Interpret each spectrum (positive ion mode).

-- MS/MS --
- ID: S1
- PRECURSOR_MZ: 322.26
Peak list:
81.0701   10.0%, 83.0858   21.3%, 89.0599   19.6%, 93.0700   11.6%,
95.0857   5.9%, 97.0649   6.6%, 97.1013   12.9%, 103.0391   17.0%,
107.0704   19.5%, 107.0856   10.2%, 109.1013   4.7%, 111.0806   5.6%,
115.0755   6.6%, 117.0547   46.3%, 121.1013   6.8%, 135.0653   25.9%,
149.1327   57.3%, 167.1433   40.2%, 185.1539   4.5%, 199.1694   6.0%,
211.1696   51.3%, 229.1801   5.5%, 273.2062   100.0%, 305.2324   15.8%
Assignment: Fragments with one fitting formula: 135.0653 C5H11O4+, 121.1013 C9H13+, 117.0547 C5H9O3+, 115.0755 C6H11O2+, 111.0806 C7H11O+, 107.0856 C8H11+, 107.0704 C4H11O3+, 103.0391 C4H7O3+, 97.1013 C7H13+, 97.0649 C6H9O+, 95.0857 C7H11+, 93.0700 C7H9+, 89.0599 C4H9O2+, 83.0858 C6H11+, 81.0701 C6H9+. Commonly read as 89.0599 (polyethylene glycol unit), though other structures fit. Formula: undetermined. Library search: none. It comes off at 9.5 min.

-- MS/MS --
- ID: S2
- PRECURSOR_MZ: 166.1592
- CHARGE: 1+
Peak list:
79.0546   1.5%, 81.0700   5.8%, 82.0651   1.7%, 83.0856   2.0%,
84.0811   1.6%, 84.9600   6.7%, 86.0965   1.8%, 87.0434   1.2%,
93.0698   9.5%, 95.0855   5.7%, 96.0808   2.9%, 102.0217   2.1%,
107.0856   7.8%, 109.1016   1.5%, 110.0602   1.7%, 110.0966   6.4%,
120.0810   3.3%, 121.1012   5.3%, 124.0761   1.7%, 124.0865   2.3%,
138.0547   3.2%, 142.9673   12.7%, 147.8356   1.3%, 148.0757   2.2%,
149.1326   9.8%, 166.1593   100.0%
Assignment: Fragments with one fitting formula: 149.1326 C11H17+, 121.1012 C9H13+, 110.0966 C7H12N+, 109.1016 C8H13+, 107.0856 C8H11+, 96.0808 C6H10N+, 95.0855 C7H11+, 93.0698 C7H9+, 86.0965 C5H12N+, 84.0811 C5H10N+, 83.0856 C6H11+, 82.0651 C5H8N+, 81.0700 C6H9+, 79.0546 C6H7+. Formula: undetermined. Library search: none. It comes off at 8.3 min.

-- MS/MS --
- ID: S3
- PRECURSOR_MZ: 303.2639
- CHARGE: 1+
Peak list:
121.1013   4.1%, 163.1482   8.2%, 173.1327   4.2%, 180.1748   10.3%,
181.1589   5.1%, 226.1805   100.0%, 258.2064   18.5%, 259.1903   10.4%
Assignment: Formula: undetermined. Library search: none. It comes off at 9.1 min.

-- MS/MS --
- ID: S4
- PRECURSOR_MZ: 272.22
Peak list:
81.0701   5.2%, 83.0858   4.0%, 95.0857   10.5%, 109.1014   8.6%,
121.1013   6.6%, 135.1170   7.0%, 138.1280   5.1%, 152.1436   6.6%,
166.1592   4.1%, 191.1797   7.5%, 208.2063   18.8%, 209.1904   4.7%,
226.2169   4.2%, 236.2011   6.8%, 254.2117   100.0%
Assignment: Formula: undetermined. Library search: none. It comes off at 8.8 min.

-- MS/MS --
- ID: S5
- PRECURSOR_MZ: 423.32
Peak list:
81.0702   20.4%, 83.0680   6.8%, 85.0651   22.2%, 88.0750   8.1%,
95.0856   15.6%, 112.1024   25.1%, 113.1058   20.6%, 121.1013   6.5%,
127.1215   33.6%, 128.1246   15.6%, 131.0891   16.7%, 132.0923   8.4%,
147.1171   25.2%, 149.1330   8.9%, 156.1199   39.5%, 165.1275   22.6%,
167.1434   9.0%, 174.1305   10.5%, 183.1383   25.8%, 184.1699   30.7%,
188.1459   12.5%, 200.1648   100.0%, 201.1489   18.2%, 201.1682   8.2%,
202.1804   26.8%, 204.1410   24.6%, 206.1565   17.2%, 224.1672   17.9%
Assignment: Fragments with one fitting formula: 167.1434 C11H19O+, 165.1275 C11H17O+, 149.1330 C11H17+, 147.1171 C11H15+, 121.1013 C9H13+, 95.0856 C7H11+, 85.0651 C5H9O+, 81.0702 C6H9+. Formula: undetermined. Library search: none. It comes off at 9.5 min.

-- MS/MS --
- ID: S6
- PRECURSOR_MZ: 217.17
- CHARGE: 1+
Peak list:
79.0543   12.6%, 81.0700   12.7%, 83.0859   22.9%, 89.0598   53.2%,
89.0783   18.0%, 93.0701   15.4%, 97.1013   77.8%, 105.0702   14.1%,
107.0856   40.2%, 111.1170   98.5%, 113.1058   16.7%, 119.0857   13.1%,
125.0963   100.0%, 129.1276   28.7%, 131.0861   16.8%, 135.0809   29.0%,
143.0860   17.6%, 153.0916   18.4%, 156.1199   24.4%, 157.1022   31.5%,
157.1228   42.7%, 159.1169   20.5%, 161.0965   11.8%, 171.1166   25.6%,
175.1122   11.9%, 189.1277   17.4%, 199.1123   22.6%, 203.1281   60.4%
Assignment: Fragments with one fitting formula: 171.1166 C13H15+, 159.1169 C12H15+, 143.0860 C11H11+, 131.0861 C10H11+, 119.0857 C9H11+, 111.1170 C8H15+, 107.0856 C8H11+, 105.0702 C8H9+, 97.1013 C7H13+, 93.0701 C7H9+, 83.0859 C6H11+, 81.0700 C6H9+, 79.0543 C6H7+. Formula: undetermined. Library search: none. It comes off at 9.5 min.

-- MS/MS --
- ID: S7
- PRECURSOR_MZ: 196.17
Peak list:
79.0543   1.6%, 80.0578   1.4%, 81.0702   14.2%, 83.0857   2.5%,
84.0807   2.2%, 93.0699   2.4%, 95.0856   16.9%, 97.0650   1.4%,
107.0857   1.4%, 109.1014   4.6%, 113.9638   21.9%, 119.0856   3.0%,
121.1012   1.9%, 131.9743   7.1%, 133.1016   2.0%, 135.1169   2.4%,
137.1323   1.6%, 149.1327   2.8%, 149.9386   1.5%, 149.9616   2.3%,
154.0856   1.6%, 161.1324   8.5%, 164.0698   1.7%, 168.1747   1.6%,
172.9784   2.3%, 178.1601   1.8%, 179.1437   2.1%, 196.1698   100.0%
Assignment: Fragments with one fitting formula: 168.1747 C11H22N+, 149.1327 C11H17+, 137.1323 C10H17+, 135.1169 C10H15+, 121.1012 C9H13+, 109.1014 C8H13+, 107.0857 C8H11+, 97.0650 C6H9O+, 95.0856 C7H11+, 93.0699 C7H9+, 84.0807 C5H10N+, 83.0857 C6H11+, 81.0702 C6H9+, 79.0543 C6H7+. Formula: undetermined. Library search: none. It comes off at 8.6 min.

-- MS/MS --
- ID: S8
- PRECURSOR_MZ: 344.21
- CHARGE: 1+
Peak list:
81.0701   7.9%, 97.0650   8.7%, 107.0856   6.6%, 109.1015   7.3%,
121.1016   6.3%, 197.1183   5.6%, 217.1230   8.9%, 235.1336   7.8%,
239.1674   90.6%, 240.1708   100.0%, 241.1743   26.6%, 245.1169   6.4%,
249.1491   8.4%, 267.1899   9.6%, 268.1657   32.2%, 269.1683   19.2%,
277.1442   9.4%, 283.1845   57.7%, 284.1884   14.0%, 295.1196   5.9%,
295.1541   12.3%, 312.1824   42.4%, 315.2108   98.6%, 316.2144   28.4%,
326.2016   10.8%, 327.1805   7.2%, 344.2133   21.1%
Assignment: Fragments with one fitting formula: 121.1016 C9H13+, 109.1015 C8H13+, 107.0856 C8H11+, 97.0650 C6H9O+, 81.0701 C6H9+. Formula: undetermined. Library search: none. It comes off at 8.7 min.

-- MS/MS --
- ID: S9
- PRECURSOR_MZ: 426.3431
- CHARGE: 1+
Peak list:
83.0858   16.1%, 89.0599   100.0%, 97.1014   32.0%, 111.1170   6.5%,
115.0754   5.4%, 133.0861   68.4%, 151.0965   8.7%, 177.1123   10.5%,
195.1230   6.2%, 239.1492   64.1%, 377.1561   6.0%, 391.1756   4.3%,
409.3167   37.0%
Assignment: Fragments with one fitting formula: 151.0965 C6H15O4+, 133.0861 C6H13O3+, 115.0754 C6H11O2+, 111.1170 C8H15+, 97.1014 C7H13+, 89.0599 C4H9O2+, 83.0858 C6H11+. Commonly read as 133.0861 (polyethylene glycol unit), 89.0599 (polyethylene glycol unit), though other structures fit. Formula: undetermined. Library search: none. It comes off at 8.3 min.

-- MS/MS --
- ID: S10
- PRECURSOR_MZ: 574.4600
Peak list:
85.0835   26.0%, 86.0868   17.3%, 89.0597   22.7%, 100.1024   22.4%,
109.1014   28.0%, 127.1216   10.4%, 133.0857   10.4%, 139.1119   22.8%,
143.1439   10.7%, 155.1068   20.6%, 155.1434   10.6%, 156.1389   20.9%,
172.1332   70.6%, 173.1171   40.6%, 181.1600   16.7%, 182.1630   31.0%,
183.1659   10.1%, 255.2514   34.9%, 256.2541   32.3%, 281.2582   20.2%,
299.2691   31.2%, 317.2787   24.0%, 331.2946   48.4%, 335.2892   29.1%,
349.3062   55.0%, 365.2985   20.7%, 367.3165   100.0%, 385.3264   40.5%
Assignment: Fragments with one fitting formula: 173.1171 C9H17O3+, 172.1332 C9H18NO2+, 156.1389 C9H18NO+, 155.1434 C10H19O+, 155.1068 C9H15O2+, 139.1119 C9H15O+, 133.0857 C6H13O3+, 109.1014 C8H13+, 89.0597 C4H9O2+. Commonly read as 89.0597 (polyethylene glycol unit), though other structures fit. Formula: undetermined. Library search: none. It comes off at 8.9 min.

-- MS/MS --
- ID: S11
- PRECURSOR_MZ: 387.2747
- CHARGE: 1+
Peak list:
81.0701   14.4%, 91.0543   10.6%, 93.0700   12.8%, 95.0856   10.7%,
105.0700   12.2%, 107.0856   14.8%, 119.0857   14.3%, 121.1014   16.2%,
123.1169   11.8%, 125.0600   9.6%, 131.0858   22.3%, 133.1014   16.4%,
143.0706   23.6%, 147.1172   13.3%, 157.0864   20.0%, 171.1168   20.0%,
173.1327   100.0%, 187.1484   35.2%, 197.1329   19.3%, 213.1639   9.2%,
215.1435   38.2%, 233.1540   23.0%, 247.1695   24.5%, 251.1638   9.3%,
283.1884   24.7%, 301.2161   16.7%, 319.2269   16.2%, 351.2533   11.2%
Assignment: Fragments with one fitting formula: 173.1327 C13H17+, 171.1168 C13H15+, 157.0864 C8H13O3+, 147.1172 C11H15+, 143.0706 C7H11O3+, 133.1014 C10H13+, 131.0858 C10H11+, 125.0600 C7H9O2+, 123.1169 C9H15+, 121.1014 C9H13+, 119.0857 C9H11+, 107.0856 C8H11+, 105.0700 C8H9+, 95.0856 C7H11+, 93.0700 C7H9+, 91.0543 C7H7+, 81.0701 C6H9+. Formula: undetermined. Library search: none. It comes off at 8.5 min.

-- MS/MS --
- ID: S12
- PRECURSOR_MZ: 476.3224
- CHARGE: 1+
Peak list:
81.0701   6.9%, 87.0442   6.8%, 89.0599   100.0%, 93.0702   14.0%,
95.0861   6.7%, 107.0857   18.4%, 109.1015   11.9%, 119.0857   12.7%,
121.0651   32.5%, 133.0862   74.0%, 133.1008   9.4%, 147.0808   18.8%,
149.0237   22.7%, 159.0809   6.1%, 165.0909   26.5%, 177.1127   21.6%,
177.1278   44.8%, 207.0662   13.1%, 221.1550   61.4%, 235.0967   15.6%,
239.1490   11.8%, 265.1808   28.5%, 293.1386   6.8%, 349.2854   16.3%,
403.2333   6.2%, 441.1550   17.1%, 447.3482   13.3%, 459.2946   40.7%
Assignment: Fragments with one fitting formula: 133.0862 C6H13O3+, 121.0651 C8H9O+, 119.0857 C9H11+, 109.1015 C8H13+, 107.0857 C8H11+, 95.0861 C7H11+, 93.0702 C7H9+, 89.0599 C4H9O2+, 87.0442 C4H7O2+, 81.0701 C6H9+. Commonly read as 133.0862 (polyethylene glycol unit), 89.0599 (polyethylene glycol unit), though other structures fit. Formula: undetermined. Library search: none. It comes off at 9.3 min.

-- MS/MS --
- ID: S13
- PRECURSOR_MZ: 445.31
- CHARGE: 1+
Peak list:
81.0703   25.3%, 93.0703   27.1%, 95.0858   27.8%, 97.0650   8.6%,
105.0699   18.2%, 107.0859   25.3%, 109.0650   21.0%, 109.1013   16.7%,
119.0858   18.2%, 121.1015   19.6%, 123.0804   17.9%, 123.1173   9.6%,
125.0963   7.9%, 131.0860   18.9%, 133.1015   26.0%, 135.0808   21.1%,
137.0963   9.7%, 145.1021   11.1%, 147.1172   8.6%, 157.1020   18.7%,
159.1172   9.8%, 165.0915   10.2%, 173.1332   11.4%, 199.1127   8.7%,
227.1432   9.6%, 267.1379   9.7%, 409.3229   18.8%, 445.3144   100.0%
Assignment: Fragments with one fitting formula: 173.1332 C13H17+, 165.0915 C10H13O2+, 159.1172 C12H15+, 157.1020 C12H13+, 147.1172 C11H15+, 137.0963 C9H13O+, 135.0808 C9H11O+, 133.1015 C10H13+, 131.0860 C10H11+, 125.0963 C8H13O+, 123.1173 C9H15+, 123.0804 C8H11O+, 121.1015 C9H13+, 119.0858 C9H11+, 109.1013 C8H13+, 109.0650 C7H9O+, 107.0859 C8H11+, 105.0699 C8H9+, 97.0650 C6H9O+, 95.0858 C7H11+, 93.0703 C7H9+, 81.0703 C6H9+. Formula: undetermined. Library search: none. It comes off at 9.5 min.

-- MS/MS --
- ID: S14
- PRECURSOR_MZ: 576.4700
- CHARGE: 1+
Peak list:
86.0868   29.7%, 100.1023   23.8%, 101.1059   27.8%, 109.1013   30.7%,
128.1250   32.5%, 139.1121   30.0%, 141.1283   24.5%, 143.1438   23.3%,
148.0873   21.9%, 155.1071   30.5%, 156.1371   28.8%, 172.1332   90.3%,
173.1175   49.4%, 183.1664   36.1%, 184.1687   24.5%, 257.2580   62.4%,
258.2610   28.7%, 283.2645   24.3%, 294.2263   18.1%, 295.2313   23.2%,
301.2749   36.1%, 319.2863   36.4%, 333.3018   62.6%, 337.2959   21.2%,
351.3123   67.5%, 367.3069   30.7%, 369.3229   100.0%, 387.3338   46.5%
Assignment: Fragments with one fitting formula: 173.1175 C9H17O3+, 172.1332 C9H18NO2+, 155.1071 C9H15O2+, 148.0873 C8H10N3+, 139.1121 C9H15O+, 109.1013 C8H13+. Formula: undetermined. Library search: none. It comes off at 8.9 min.

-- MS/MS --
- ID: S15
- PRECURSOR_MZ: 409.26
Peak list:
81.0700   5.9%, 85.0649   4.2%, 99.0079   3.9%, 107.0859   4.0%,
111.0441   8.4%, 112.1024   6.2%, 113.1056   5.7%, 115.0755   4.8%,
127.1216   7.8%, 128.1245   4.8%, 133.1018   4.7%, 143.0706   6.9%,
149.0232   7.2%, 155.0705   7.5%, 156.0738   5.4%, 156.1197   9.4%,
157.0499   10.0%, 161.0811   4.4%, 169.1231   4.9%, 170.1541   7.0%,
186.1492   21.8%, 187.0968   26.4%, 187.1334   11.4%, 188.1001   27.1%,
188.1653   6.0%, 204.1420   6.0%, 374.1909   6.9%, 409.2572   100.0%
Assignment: Fragments with one fitting formula: 170.1541 C10H20NO+, 169.1231 C10H17O2+, 161.0811 C7H13O4+, 157.0499 C7H9O4+, 155.0705 C8H11O3+, 143.0706 C7H11O3+, 133.1018 C10H13+, 115.0755 C6H11O2+, 111.0441 C6H7O2+, 107.0859 C8H11+, 99.0079 C4H3O3+, 85.0649 C5H9O+, 81.0700 C6H9+. Formula: undetermined. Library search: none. It comes off at 8.5 min.

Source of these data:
Source given for the study: environmental samples
MS platform: Q Exactive
Preparation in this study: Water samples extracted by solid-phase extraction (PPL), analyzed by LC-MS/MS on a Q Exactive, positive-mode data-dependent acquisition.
Extract: solid-phase extraction (PPL)
Material: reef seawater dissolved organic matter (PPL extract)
Setting: coral reef, Moorea
Study: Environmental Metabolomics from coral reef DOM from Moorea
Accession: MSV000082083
